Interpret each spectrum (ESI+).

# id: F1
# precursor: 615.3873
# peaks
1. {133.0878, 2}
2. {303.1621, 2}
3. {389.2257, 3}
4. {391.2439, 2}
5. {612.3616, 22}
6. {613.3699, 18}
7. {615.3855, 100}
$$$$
Best ion formula, uncertain: C34H56NaO8+. RT 8.1 min.

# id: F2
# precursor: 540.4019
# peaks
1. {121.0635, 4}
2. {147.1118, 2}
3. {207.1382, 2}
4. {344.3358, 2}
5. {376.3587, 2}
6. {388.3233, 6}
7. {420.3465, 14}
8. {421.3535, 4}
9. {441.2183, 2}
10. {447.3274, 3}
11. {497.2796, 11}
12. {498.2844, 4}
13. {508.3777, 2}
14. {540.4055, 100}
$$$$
Unassigned. RT 8.3 min.

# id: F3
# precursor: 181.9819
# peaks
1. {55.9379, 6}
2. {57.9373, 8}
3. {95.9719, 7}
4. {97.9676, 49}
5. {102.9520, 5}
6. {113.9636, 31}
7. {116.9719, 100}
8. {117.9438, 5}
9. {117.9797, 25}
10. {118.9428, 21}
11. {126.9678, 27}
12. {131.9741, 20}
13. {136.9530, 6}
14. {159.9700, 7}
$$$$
Likely inorganic or metal-containing ion. (p = 0.80). RT 13.3 min.

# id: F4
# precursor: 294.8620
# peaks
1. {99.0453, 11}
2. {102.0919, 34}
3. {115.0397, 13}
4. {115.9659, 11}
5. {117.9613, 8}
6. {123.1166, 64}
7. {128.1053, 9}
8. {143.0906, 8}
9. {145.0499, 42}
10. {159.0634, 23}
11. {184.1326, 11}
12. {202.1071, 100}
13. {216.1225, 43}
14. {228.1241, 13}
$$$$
Unassigned. RT 13.3 min.

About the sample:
Source given for the study: food metagenome
MS platform: maXis
Study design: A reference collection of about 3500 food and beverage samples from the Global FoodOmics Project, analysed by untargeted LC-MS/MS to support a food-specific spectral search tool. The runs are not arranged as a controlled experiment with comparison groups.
Extract: ethanol
Material: food and beverage
Method: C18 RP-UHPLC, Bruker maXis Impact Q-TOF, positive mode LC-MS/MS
Project: Global Foodomics dataset 3500
MassIVE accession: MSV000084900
